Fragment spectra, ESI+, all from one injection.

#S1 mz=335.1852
{"masses": [81.070, 93.070, 95.086, 97.065, 105.070, 107.086, 109.102, 113.096, 119.086, 121.101, 123.081, 131.086, 133.101, 135.080, 145.101, 155.107, 157.102, 159.117, 161.096, 171.117, 173.096, 183.116, 187.112, 211.149, 215.107, 215.143, 243.138, 247.132, 257.154, 271.169, 289.180, 299.164, 303.159, 317.138, 317.175, 335.185], "heights": [2578, 2800, 3723, 3012, 2384, 3615, 2425, 3047, 3503, 3430, 2208, 3305, 3957, 2571, 3232, 5624, 3103, 2790, 2746, 3364, 2934, 2373, 2390, 2193, 2722, 2551, 2727, 2920, 3232, 4587, 4060, 3994, 8193, 2495, 6757, 9999], "ann": ["C6H9+", "C7H9+", "C7H11+", "C6H9O+", "C8H9+", "C8H11+", "C8H13+", "C7H13O+", "C9H11+", "C9H13+", "C8H11O+", "C10H11+", "", "C9H11O+", "", "C9H15O2+ (C10H12O3 lost)", "C12H13+ (C7H14O5 lost)", "C12H15+ (C7H12O5 lost)", "C11H13O+ (C8H14O4 lost)", "C13H15+ (C6H12O5 lost)", "C12H13O+ (C7H14O4 lost)", "", "C13H15O+ (C6H12O4 lost)", "C16H19+ (C3H8O5 lost)", "C14H15O2+ (C5H12O3 lost)", "", "C16H19O2+ (C3H8O3 lost)", "", "C17H21O2+ (C2H6O3 lost)", "C18H23O2+ (CH2O2 + H2O lost)", "C18H25O3+ (CH2O2 lost)", "", "", "", "C19H25O4+ (H2O lost)", "C19H27O5+ (precursor)"]}
ID: Ion formula C19H27O5+; adduct and structure open. Observed at 502 s.

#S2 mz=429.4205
{"masses": [79.055, 81.071, 83.050, 84.081, 93.070, 95.050, 95.086, 105.070, 107.086, 109.065, 109.102, 119.086, 121.102, 123.081, 123.117, 131.086, 133.101, 135.081, 135.117, 137.133, 138.128, 140.143, 145.101, 149.133, 151.076, 154.159, 157.102, 159.117, 161.096, 171.117, 205.195, 208.206, 276.269, 393.208, 411.217, 429.420], "heights": [783, 3293, 390, 647, 920, 415, 2746, 459, 1322, 303, 2035, 460, 1164, 288, 959, 436, 402, 332, 1232, 1578, 1594, 1401, 380, 1428, 302, 677, 374, 442, 354, 363, 387, 3862, 9999, 307, 414, 4978], "ann": ["C6H7+", "C6H9+", "", "C5H10N+", "C7H9+", "", "C7H11+", "C8H9+", "C8H11+", "", "C8H13+", "C9H11+", "C9H13+", "", "C9H15+", "C10H11+", "", "", "C10H15+", "C10H17+", "C9H16N+", "C9H18N+", "", "C11H17+", "", "C10H20N+", "", "C12H15+", "", "", "", "C14H26N+", "C19H34N+ (C10H19N lost)", "", "", "C29H53N2+ (precursor)"]}
ID: Tentatively CC(C)=CCNCCCCN(CC=C(C)C)CC1C(C)=CCC2C(C)(C)CCCC12C or a related isomer (C29H52N2, [M+H]+). Observed at 527 s.
Candidates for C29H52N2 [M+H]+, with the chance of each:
  CC(C)=CCNCCCCN(CC=C(C)C)CC1C(C)=CCC2C(C)(C)CCCC12C 0.19
  CC(C)=CCCC(C)=CCCC(C)=CCNCCCCNCC=C(C)CCC=C(C)C (in silico) 0.10
  not listed 0.71

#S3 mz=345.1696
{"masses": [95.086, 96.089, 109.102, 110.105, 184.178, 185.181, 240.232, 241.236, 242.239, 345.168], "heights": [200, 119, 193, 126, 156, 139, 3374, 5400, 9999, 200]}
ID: Ion formula C20H25O5+; adduct and structure open. This scan alone may not settle the call. Much of the strong signal is not assigned to this ion. Observed at 512 s.

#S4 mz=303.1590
{"masses": [95.086, 105.070, 107.086, 119.086, 133.101, 143.086, 145.101, 149.096, 157.101, 159.080, 159.117, 161.096, 171.117, 173.096, 173.132, 183.117, 185.133, 187.112, 197.133, 201.091, 201.127, 211.148, 215.143, 225.128, 229.122, 239.143, 243.137, 245.117, 257.154, 261.148, 267.138, 271.108, 285.149, 285.185, 289.118, 303.159], "heights": [1494, 1404, 1445, 1716, 1383, 1257, 2041, 1205, 1783, 1160, 1745, 1622, 1693, 1832, 1742, 2007, 1333, 1628, 1883, 1205, 1561, 1798, 1383, 1568, 1548, 1717, 3005, 1481, 3833, 1689, 1280, 1737, 4001, 1791, 5317, 9999], "ann": ["C7H11+", "C8H9+ (C10H14O4 lost)", "C8H11+ (C10H12O4 lost)", "C9H11+ (C9H12O4 lost)", "", "C11H11+ (C7H12O4 lost)", "", "C10H13O+ (C8H10O3 lost)", "C12H13+ (C6H10O4 lost)", "C11H11O+ (C7H12O3 lost)", "C12H15+ (C6H8O4 lost)", "C11H13O+ (C7H10O3 lost)", "C13H15+ (C5H8O4 lost)", "C12H13O+ (C6H10O3 lost)", "C13H17+ (C5H6O4 lost)", "C14H15+ (C4H8O4 lost)", "C14H17+ (C4H6O4 lost)", "C13H15O+ (C5H8O3 lost)", "C15H17+ (C3H6O4 lost)", "C13H13O2+ (C5H10O2 lost)", "", "C16H19+ (C2H4O4 lost)", "C15H19O+ (C3H4O3 lost)", "C16H17O+ (C2H6O3 lost)", "C15H17O2+ (C3H6O2 lost)", "C17H19O+ (CH2O2 + H2O lost)", "", "", "C17H21O2+ (CH2O2 lost)", "C16H21O3+ (C2H2O lost)", "C18H19O2+ (2 H2O lost)", "", "C18H21O3+ (H2O lost)", "", "", "C18H23O4+ (precursor)"]}
ID: Ion formula C18H23O4+; adduct and structure open. Observed at 485 s.

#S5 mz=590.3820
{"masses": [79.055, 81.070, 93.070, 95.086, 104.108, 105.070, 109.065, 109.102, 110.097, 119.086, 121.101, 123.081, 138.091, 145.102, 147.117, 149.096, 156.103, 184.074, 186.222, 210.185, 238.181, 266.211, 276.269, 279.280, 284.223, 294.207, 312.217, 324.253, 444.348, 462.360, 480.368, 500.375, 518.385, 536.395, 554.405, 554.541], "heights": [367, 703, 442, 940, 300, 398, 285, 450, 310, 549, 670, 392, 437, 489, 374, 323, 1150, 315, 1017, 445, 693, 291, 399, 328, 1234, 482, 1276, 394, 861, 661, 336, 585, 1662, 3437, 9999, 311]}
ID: By mass alone: 156.103 C8H14NO2+, 121.101 C9H13+, 119.086 C9H11+, 95.086 C7H11+, 81.070 C6H9+. No formula scored well. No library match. Observed at 528 s.

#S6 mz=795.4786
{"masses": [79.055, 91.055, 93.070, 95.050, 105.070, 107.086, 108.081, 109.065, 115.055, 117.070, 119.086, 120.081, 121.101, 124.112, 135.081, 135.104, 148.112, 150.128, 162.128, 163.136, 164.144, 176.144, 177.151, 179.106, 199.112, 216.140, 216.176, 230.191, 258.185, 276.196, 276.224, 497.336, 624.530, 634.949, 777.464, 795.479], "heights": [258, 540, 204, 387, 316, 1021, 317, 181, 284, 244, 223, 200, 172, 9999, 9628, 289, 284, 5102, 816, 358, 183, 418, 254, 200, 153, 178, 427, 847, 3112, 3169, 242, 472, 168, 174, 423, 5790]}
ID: By mass alone: 162.128 C11H16N+, 150.128 C10H16N+, 135.081 C9H11O+, 124.112 C8H14N+, 107.086 C8H11+, 91.055 C7H7+. No formula scored well. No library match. Observed at 483 s.

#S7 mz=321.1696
{"masses": [81.071, 93.070, 95.086, 98.097, 105.070, 107.086, 109.102, 119.086, 121.101, 123.081, 133.101, 135.081, 137.096, 145.101, 156.138, 157.101, 157.142, 159.117, 161.096, 173.132, 175.112, 187.112, 187.148, 201.127, 215.143, 229.159, 243.138, 257.154, 261.148, 275.165, 285.150, 285.185, 303.160, 303.197, 304.163, 321.171], "heights": [2080, 1679, 2054, 1497, 2117, 2112, 1924, 2305, 2123, 1558, 2192, 1609, 1498, 1969, 9999, 1468, 7230, 2050, 1492, 1848, 1919, 1718, 1542, 1576, 1664, 1591, 2464, 3114, 2167, 2799, 2064, 2222, 4461, 3082, 1937, 5240], "ann": ["C6H9+", "C7H9+", "C7H11+", "", "C8H9+", "C8H11+", "C8H13+", "C9H11+", "C9H13+", "C8H11O+ (C10H14O4 lost)", "", "C9H11O+ (C9H14O4 lost)", "C9H13O+ (C9H12O4 lost)", "", "", "C12H13+ (C6H12O5 lost)", "", "C12H15+ (C6H10O5 lost)", "C11H13O+ (C7H12O4 lost)", "C13H17+ (C5H8O5 lost)", "C12H15O+ (C6H10O4 lost)", "C13H15O+ (C5H10O4 lost)", "C14H19+ (C4H6O5 lost)", "C14H17O+ (C4H8O4 lost)", "C15H19O+ (C3H6O4 lost)", "C16H21O+ (C2H4O4 lost)", "C16H19O2+ (C2H6O3 lost)", "C17H21O2+ (CH2O2 + H2O lost)", "C16H21O3+ (C2H4O2 lost)", "C17H23O3+ (CH2O2 lost)", "C18H21O3+ (2 H2O lost)", "", "C18H23O4+ (H2O lost)", "", "", "C18H25O5+ (precursor)"]}
ID: C18H25O5+; most likely C18H24O5 as [M+H]+. No structure assigned. Observed at 506 s.

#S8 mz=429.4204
{"masses": [79.055, 81.071, 83.086, 84.081, 91.055, 93.070, 95.050, 95.086, 97.102, 105.070, 107.086, 109.102, 111.117, 121.101, 123.117, 135.117, 137.133, 138.128, 140.143, 149.133, 154.159, 163.148, 205.195, 208.206, 276.269, 429.421], "heights": [435, 3315, 211, 573, 120, 682, 126, 2258, 248, 109, 901, 1725, 210, 979, 967, 1177, 1821, 1748, 1614, 1482, 619, 218, 462, 3784, 9999, 5541], "ann": ["C6H7+", "C6H9+", "", "C5H10N+", "", "C7H9+", "", "C7H11+", "", "", "C8H11+", "C8H13+", "", "C9H13+", "C9H15+", "C10H15+", "C10H17+", "C9H16N+", "C9H18N+", "C11H17+", "C10H20N+", "", "C15H25+", "C14H26N+", "C19H34N+ (C10H19N lost)", "C29H53N2+ (precursor)"]}
ID: Tentatively CC(C)=CCNCCCCN(CC=C(C)C)CC1C(C)=CCC2C(C)(C)CCCC12C or a related isomer (C29H52N2, [M+H]+). Observed at 520 s.
Candidates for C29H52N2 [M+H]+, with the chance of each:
  CC(C)=CCNCCCCN(CC=C(C)C)CC1C(C)=CCC2C(C)(C)CCCC12C 0.19
  CC(C)=CCCC(C)=CCCC(C)=CCNCCCCNCC=C(C)CCC=C(C)C (in silico) 0.10
  not listed 0.71

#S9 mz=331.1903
{"masses": [81.070, 91.055, 93.070, 95.086, 105.070, 107.086, 109.065, 119.086, 121.101, 131.085, 133.101, 143.086, 145.101, 157.101, 159.117, 161.096, 169.101, 171.117, 183.118, 187.112, 197.133, 211.112, 225.128, 229.121, 257.116, 267.173, 271.136, 271.168, 277.236, 285.149, 285.185, 295.170, 295.247, 313.144, 313.180, 331.190], "heights": [1514, 1117, 1463, 1642, 1329, 1662, 1130, 1629, 1623, 1175, 1250, 1343, 1456, 1348, 1182, 1218, 1274, 1625, 1367, 1311, 1167, 1244, 1340, 1224, 1274, 1429, 1214, 1597, 9999, 1423, 2130, 1472, 7485, 2810, 4006, 7031], "ann": ["C6H9+", "C7H7+", "C7H9+", "C7H11+", "C8H9+", "C8H11+", "C7H9O+", "C9H11+", "C9H13+", "C10H11+", "", "C11H11+ (C9H16O4 lost)", "", "C12H13+ (C8H14O4 lost)", "C12H15+ (C8H12O4 lost)", "C11H13O+ (C9H14O3 lost)", "C13H13+ (C7H14O4 lost)", "C13H15+ (C7H12O4 lost)", "C14H15+ (C6H12O4 lost)", "C13H15O+ (C7H12O3 lost)", "C15H17+ (C5H10O4 lost)", "C15H15O+ (C5H12O3 lost)", "C16H17O+ (C4H10O3 lost)", "", "", "", "", "", "", "C18H21O3+ (C2H6O lost)", "C19H25O2+ (CH2O2 lost)", "C20H23O2+ (2 H2O lost)", "", "", "C20H25O3+ (H2O lost)", "C20H27O4+ (precursor)"]}
ID: Ion formula C20H27O4+; adduct and structure open. Observed at 492 s.

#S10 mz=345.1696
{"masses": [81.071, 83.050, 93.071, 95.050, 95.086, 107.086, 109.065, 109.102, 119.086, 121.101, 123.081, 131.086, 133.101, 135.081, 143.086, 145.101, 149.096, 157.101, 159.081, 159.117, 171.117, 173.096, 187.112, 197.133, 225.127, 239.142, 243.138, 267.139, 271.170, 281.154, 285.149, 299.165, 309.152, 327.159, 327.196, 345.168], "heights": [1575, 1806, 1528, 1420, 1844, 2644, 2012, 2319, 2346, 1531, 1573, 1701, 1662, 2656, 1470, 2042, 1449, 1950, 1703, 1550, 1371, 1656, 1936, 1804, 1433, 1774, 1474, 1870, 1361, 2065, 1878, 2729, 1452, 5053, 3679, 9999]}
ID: Losses from the precursor: H2O to 327.159, CH2O2 to 299.165, C2H4O2 to 285.149, CH2O2 + H2O to 281.154. By mass alone: 173.096 C12H13O+, 171.117 C13H15+, 149.096 C10H13O+, 143.086 C11H11+, 135.081 C9H11O+, 131.086 C10H11+, 123.081 C8H11O+, 121.101 C9H13+, 119.086 C9H11+, 109.102 C8H13+, 109.065 C7H9O+, 107.086 C8H11+, 95.086 C7H11+, 95.050 C6H7O+, 93.071 C7H9+, 83.050 C5H7O+. No formula scored well. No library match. Observed at 518 s.

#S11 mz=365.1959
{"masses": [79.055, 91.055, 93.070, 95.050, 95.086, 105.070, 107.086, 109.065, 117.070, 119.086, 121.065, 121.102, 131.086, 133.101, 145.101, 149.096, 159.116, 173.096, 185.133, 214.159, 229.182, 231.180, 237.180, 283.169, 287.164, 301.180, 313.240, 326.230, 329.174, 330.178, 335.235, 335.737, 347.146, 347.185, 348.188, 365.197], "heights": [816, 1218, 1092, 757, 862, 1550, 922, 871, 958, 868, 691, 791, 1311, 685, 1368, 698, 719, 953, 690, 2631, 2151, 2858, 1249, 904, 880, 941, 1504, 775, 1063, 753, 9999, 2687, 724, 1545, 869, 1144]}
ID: C20H29O6+; most likely C20H28O6 as [M+H]+. No structure assigned. Observed at 485 s.

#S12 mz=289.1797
{"masses": [93.070, 105.070, 107.086, 109.065, 119.086, 121.102, 133.101, 135.081, 145.101, 149.096, 149.108, 151.075, 157.101, 159.117, 161.096, 169.101, 171.117, 173.097, 175.112, 177.103, 183.117, 185.133, 187.112, 211.149, 213.127, 215.107, 229.123, 229.158, 231.138, 232.121, 243.137, 243.174, 261.160, 271.133, 271.169, 289.180], "heights": [1104, 1120, 1689, 1438, 1488, 1512, 1356, 1244, 1803, 1083, 2095, 1589, 1588, 1548, 1177, 1077, 1669, 1960, 1463, 1961, 1181, 1088, 2182, 1498, 1086, 1396, 2191, 2453, 1149, 1584, 2156, 2108, 9999, 2162, 4785, 7924], "ann": ["C7H9+ (C11H16O3 lost)", "C8H9+ (C10H16O3 lost)", "C8H11+ (C10H14O3 lost)", "C7H9O+ (C11H16O2 lost)", "C9H11+ (C9H14O3 lost)", "C9H13+ (C9H12O3 lost)", "", "C9H11O+ (C9H14O2 lost)", "", "C10H13O+ (C8H12O2 lost)", "", "C9H11O2+ (C9H14O lost)", "C12H13+ (C6H12O3 lost)", "C12H15+ (C6H10O3 lost)", "C11H13O+ (C7H12O2 lost)", "C13H13+ (C5H12O3 lost)", "C13H15+ (C5H10O3 lost)", "C12H13O+ (C6H12O2 lost)", "C12H15O+ (C6H10O2 lost)", "", "C14H15+ (C4H10O3 lost)", "C14H17+ (C4H8O3 lost)", "C13H15O+ (C5H10O2 lost)", "C16H19+ (C2H6O3 lost)", "C15H17O+ (C3H8O2 lost)", "C14H15O2+ (C4H10O lost)", "C15H17O2+ (C3H8O lost)", "", "C15H19O2+ (C3H6O lost)", "", "", "C17H23O+ (CH2O2 lost)", "", "", "C18H23O2+ (H2O lost)", "C18H25O3+ (precursor)"]}
ID: Ion formula C18H25O3+; adduct and structure open. Observed at 528 s.
Candidates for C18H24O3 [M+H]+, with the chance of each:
  CC12CCC3C(CCC45CC(=O)CCC34O5)C1CCC2=O 0.10
  CC12CCC3C(CCC4=CC(=O)CC43CO)C1CCC2=O 0.10
  CC12CCC3C(CCC4=CC(=O)CC43C)C1CCC(=O)O2 0.10
  not listed 0.70

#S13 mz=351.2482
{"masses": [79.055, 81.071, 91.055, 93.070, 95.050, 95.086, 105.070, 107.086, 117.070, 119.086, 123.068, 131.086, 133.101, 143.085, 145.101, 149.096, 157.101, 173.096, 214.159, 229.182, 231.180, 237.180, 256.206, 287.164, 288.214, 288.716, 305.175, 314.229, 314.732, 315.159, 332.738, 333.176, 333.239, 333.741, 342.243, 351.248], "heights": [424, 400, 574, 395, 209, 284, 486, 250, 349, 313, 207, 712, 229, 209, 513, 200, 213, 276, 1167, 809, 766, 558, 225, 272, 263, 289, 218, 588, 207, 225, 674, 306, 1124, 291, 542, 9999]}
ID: Losses from the precursor: H2O to 333.239. By mass alone: 149.096 C10H13O+, 131.086 C10H11+, 119.086 C9H11+, 117.070 C9H9+, 107.086 C8H11+, 105.070 C8H9+, 95.086 C7H11+, 95.050 C6H7O+, 93.070 C7H9+, 91.055 C7H7+, 81.071 C6H9+, 79.055 C6H7+. Candidate ion formulas, none certain: C16H35N2O6+ (score 0.17, explains 49%). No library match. Observed at 483 s.

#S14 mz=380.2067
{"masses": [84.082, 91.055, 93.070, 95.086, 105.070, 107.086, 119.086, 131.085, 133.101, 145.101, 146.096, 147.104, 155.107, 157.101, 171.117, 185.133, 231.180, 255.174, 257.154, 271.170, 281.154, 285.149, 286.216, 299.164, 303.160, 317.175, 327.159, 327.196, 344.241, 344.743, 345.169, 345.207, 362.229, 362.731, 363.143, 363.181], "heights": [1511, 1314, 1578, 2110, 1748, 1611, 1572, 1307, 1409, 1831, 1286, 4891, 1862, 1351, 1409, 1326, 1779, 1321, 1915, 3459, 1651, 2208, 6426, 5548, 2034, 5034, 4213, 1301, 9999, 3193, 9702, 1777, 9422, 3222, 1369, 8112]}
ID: Losses from the precursor: NH3 to 363.181. By mass alone: 171.117 C13H15+, 131.085 C10H11+, 119.086 C9H11+, 107.086 C8H11+, 105.070 C8H9+, 95.086 C7H11+, 93.070 C7H9+, 91.055 C7H7+, 84.082 C5H10N+. No formula scored well. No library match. Observed at 479 s.

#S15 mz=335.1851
{"masses": [81.070, 93.070, 95.086, 105.070, 107.086, 109.102, 119.086, 121.101, 131.086, 133.101, 135.080, 137.096, 143.086, 145.101, 157.101, 159.117, 161.096, 171.117, 173.096, 173.133, 177.091, 187.112, 197.132, 205.122, 215.144, 229.123, 243.138, 257.153, 271.170, 289.180, 299.164, 299.200, 303.159, 317.175, 317.211, 335.185], "heights": [3457, 3149, 3786, 3283, 3999, 3725, 3828, 3242, 2435, 3379, 2402, 2593, 3571, 3735, 4011, 2580, 2301, 2888, 2463, 2946, 2481, 2431, 3650, 2368, 2629, 2536, 2477, 3999, 4348, 4108, 3659, 2688, 9086, 7314, 3191, 9999], "ann": ["C6H9+", "C7H9+", "C7H11+", "C8H9+", "C8H11+", "C8H13+", "C9H11+", "C9H13+", "C10H11+", "", "C9H11O+", "C9H13O+ (C10H14O4 lost)", "C11H11+ (C8H16O5 lost)", "", "C12H13+ (C7H14O5 lost)", "C12H15+ (C7H12O5 lost)", "C11H13O+ (C8H14O4 lost)", "C13H15+ (C6H12O5 lost)", "C12H13O+ (C7H14O4 lost)", "C13H17+ (C6H10O5 lost)", "C11H13O2+ (C8H14O3 lost)", "C13H15O+ (C6H12O4 lost)", "C15H17+ (C4H10O5 lost)", "C13H17O2+ (C6H10O3 lost)", "C15H19O+ (C4H8O4 lost)", "C15H17O2+ (C4H10O3 lost)", "C16H19O2+ (C3H8O3 lost)", "", "C18H23O2+ (CH2O2 + H2O lost)", "C18H25O3+ (CH2O2 lost)", "C19H23O3+ (2 H2O lost)", "", "", "C19H25O4+ (H2O lost)", "", "C19H27O5+ (precursor)"]}
ID: Ion formula C19H27O5+; adduct and structure open. Observed at 524 s.

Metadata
Source given for the study: environmental samples
MS platform: Q Exactive
Study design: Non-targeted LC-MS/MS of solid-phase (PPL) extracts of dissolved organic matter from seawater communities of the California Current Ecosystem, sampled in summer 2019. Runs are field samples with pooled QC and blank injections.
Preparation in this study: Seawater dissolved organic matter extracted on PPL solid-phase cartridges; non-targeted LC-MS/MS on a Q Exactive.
Extract: PPL solid-phase extraction
Setting: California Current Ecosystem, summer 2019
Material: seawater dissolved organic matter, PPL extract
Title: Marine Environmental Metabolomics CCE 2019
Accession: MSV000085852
